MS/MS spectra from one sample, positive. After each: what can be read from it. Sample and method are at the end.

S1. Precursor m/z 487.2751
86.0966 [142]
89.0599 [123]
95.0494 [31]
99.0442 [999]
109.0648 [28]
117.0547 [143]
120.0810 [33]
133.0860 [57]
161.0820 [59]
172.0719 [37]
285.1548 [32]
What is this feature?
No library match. Formula: undetermined. Small ions: 117.0547 C5H9O3+, 99.0442 C5H7O2+, 89.0599 C4H9O2+, 86.0966 C5H12N+. Retention 263 s.

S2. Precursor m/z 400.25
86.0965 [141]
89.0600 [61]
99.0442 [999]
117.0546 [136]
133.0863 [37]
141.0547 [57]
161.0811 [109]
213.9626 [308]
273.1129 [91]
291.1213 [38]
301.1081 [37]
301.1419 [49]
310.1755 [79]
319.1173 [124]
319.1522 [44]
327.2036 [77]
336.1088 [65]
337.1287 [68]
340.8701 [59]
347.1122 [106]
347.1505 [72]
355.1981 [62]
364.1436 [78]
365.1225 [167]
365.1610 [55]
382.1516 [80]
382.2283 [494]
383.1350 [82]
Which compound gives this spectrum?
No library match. Formula: undetermined. Small ions: 117.0546 C5H9O3+, 99.0442 C5H7O2+, 89.0600 C4H9O2+, 86.0965 C5H12N+. Retention 221 s.

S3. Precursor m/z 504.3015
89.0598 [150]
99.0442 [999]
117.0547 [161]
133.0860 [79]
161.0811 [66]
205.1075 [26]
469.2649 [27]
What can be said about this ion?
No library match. Formula: undetermined. Small ions: 117.0547 C5H9O3+, 99.0442 C5H7O2+, 89.0598 C4H9O2+. Often a marker: 89.0598 (polyethylene glycol unit); isomers are possible. Retention 263 s.

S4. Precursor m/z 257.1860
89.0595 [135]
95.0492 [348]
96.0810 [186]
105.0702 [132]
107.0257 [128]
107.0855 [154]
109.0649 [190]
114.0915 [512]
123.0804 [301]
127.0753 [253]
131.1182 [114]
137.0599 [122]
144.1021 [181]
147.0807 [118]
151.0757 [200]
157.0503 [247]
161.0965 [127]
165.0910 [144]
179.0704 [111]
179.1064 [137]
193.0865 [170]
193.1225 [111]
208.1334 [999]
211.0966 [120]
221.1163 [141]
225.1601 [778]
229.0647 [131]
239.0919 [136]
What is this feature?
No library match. Formula: undetermined. Small ions: 144.1021 C7H14NO2+, 131.1182 C6H15N2O+, 114.0915 C6H12NO+, 109.0649 C7H9O+, 107.0855 C8H11+, 105.0702 C8H9+, 96.0810 C6H10N+, 95.0492 C6H7O+, 89.0595 C4H9O2+. Retention 244 s.

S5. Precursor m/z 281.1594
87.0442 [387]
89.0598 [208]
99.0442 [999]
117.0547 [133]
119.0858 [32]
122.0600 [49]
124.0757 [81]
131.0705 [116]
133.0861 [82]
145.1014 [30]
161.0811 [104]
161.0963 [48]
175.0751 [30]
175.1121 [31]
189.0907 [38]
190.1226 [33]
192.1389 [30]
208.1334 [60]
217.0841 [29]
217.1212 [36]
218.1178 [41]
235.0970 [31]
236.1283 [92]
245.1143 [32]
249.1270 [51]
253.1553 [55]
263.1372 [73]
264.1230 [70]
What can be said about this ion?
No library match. Formula: undetermined. Small ions: 133.0861 C6H13O3+, 131.0705 C6H11O3+, 117.0547 C5H9O3+, 89.0598 C4H9O2+, 87.0442 C4H7O2+. Often a marker: 89.0598 (polyethylene glycol unit); isomers are possible. Retention 229 s.

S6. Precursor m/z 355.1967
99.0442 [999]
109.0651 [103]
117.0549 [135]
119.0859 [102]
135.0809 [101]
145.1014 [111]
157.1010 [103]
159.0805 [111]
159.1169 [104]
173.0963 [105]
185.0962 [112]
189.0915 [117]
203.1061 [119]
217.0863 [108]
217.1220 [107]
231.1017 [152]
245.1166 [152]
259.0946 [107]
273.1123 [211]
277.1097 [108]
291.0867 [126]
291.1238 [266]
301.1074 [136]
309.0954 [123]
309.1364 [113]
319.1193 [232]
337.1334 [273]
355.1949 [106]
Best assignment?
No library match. Formula: undetermined. Small ions: 145.1014 C11H13+, 135.0809 C9H11O+, 119.0859 C9H11+, 117.0549 C5H9O3+, 109.0651 C7H9O+, 99.0442 C5H7O2+. Retention 221 s.

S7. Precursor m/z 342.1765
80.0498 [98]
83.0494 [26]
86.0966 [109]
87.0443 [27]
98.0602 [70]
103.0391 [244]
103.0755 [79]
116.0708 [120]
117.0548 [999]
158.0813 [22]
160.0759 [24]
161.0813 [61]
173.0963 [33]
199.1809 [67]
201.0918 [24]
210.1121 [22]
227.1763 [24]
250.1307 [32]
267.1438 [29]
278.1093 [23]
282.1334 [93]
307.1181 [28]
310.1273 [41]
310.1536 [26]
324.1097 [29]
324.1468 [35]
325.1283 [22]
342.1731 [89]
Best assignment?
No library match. Formula: undetermined. Small ions: 117.0548 C5H9O3+, 116.0708 C5H10NO2+, 103.0755 C5H11O2+, 103.0391 C4H7O3+, 98.0602 C5H8NO+, 86.0966 C5H12N+, 80.0498 C5H6N+. Retention 232 s.

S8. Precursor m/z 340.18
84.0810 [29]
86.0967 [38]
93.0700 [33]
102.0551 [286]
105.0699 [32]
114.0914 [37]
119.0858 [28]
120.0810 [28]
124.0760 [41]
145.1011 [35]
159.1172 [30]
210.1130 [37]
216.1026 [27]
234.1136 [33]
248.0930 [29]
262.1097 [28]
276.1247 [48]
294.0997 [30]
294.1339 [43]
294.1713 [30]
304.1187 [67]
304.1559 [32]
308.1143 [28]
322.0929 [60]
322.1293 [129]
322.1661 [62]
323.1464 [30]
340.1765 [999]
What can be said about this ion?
Likely calcium adduct ion: CaC16H30NO4+. Estimated probability 0.59. Retention 205 s.

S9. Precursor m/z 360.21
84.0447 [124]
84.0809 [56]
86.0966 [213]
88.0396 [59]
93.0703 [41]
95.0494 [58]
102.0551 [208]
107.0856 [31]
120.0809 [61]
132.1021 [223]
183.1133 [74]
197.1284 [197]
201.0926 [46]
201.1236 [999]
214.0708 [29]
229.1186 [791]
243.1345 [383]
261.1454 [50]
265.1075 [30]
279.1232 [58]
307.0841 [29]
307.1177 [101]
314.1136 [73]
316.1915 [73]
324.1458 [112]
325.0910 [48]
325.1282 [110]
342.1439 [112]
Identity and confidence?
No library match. Formula: undetermined. Small ions: 132.1021 C6H14NO2+, 120.0809 C8H10N+, 102.0551 C4H8NO2+, 95.0494 C6H7O+, 88.0396 C3H6NO2+, 86.0966 C5H12N+, 84.0809 C5H10N+, 84.0447 C4H6NO+. Often a marker: 86.0966 (leucine or isoleucine immonium); isomers are possible. Retention 218 s.

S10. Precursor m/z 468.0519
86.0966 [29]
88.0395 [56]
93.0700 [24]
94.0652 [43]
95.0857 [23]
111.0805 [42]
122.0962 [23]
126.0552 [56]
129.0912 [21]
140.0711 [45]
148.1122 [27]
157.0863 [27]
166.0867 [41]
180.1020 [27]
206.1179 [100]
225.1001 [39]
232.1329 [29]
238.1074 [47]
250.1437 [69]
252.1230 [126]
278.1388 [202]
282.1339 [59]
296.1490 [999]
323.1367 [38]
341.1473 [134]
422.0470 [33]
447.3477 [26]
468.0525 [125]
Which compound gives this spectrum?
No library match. Formula: undetermined. Small ions: 126.0552 C6H8NO2+, 88.0395 C3H6NO2+. Retention 226 s.

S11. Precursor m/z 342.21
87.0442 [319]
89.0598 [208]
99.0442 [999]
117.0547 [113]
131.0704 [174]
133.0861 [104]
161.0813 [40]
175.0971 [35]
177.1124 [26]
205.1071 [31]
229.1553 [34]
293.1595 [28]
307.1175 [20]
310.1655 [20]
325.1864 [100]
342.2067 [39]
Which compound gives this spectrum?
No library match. Formula: undetermined. Small ions: 133.0861 C6H13O3+, 131.0704 C6H11O3+, 117.0547 C5H9O3+, 99.0442 C5H7O2+, 89.0598 C4H9O2+, 87.0442 C4H7O2+. Often a marker: 89.0598 (polyethylene glycol unit); isomers are possible. Retention 249 s.

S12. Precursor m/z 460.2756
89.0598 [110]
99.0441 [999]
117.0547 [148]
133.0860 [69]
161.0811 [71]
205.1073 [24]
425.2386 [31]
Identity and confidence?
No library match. Formula: undetermined. Small ions: 117.0547 C5H9O3+, 99.0441 C5H7O2+, 89.0598 C4H9O2+. Retention 251 s.

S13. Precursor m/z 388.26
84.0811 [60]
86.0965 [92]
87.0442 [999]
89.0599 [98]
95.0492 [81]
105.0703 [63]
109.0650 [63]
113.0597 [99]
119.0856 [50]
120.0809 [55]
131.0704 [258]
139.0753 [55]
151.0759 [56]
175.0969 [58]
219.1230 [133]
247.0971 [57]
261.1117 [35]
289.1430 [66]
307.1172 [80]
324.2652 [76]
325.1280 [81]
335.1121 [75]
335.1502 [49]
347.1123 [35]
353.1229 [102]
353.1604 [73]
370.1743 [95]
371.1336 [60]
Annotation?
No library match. Formula: undetermined. Small ions: 120.0809 C8H10N+, 119.0856 C9H11+, 109.0650 C7H9O+, 105.0703 C8H9+, 89.0599 C4H9O2+, 87.0442 C4H7O2+, 86.0965 C5H12N+, 84.0811 C5H10N+. Retention 258 s.

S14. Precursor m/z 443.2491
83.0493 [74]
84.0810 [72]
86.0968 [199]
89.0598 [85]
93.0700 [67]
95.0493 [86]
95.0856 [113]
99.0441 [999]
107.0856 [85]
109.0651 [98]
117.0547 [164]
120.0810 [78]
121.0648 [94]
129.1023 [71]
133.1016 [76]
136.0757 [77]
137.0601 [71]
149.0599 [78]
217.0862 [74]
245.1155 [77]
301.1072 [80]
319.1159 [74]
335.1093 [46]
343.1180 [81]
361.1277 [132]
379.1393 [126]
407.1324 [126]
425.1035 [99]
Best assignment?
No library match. Formula: undetermined. Small ions: 133.1016 C10H13+, 120.0810 C8H10N+, 117.0547 C5H9O3+, 109.0651 C7H9O+, 107.0856 C8H11+, 99.0441 C5H7O2+, 95.0856 C7H11+, 95.0493 C6H7O+, 93.0700 C7H9+, 89.0598 C4H9O2+, 86.0968 C5H12N+, 84.0810 C5H10N+, 83.0493 C5H7O+. Often a marker: 86.0968 (leucine or isoleucine immonium); isomers are possible. Retention 252 s.

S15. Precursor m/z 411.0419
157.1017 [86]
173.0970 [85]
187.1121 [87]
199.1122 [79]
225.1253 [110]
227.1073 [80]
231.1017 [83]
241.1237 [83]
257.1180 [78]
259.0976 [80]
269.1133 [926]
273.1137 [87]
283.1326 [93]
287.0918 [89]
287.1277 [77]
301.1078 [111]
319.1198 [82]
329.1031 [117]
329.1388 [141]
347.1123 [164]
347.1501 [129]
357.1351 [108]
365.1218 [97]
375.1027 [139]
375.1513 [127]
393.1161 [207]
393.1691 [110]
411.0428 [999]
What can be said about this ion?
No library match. Formula: undetermined. Small ions: 157.1017 C12H13+. Retention 226 s.

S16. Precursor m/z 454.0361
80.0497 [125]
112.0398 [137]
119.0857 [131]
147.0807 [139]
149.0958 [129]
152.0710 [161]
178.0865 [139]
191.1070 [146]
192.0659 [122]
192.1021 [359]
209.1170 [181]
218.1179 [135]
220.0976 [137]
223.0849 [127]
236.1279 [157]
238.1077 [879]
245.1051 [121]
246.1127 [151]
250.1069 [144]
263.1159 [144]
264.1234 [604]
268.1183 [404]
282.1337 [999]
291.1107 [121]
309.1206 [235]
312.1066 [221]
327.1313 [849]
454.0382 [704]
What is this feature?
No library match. Formula: undetermined. Small ions: 152.0710 C8H10NO2+, 119.0857 C9H11+, 112.0398 C5H6NO2+, 80.0497 C5H6N+. Retention 223 s.

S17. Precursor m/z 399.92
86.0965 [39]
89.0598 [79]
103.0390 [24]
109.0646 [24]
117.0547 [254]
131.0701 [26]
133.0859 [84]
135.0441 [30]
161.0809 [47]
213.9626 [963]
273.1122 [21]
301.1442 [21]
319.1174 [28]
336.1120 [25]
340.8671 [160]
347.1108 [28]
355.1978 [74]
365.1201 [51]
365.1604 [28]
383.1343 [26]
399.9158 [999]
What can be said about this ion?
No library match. Formula: undetermined. Small ions: 117.0547 C5H9O3+, 89.0598 C4H9O2+. Retention 243 s.

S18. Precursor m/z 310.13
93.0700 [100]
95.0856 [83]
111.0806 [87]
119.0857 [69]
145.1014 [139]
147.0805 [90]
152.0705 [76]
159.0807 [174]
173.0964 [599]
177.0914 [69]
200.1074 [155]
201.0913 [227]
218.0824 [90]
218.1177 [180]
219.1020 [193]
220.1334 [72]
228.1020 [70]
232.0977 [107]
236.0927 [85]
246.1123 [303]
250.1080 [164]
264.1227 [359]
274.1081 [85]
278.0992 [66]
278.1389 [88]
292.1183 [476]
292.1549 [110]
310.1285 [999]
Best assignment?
Likely calcium adduct ion: CaC12H25NO4Na+. Estimated probability 0.58. Retention 258 s.

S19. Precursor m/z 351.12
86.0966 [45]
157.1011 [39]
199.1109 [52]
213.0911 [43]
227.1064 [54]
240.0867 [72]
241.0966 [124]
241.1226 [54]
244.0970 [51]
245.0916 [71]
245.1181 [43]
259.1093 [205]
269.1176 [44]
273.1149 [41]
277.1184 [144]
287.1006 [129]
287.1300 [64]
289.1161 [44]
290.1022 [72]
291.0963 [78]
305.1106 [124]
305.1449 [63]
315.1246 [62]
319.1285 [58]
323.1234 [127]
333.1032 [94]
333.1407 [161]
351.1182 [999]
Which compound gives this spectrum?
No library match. Formula: undetermined. Small ions: 157.1011 C12H13+, 86.0966 C5H12N+. Often a marker: 86.0966 (leucine or isoleucine immonium); isomers are possible. Retention 227 s.

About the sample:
Study organism: Pseudonitzschia
MS platform: Q-Exactive
Preparation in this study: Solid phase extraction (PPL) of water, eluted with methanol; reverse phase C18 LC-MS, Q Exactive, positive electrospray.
Setting: coastal seawater site
Extract: unfiltered
Material: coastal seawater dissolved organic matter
Title: Pseudonitzschia Metabolomes
Tags: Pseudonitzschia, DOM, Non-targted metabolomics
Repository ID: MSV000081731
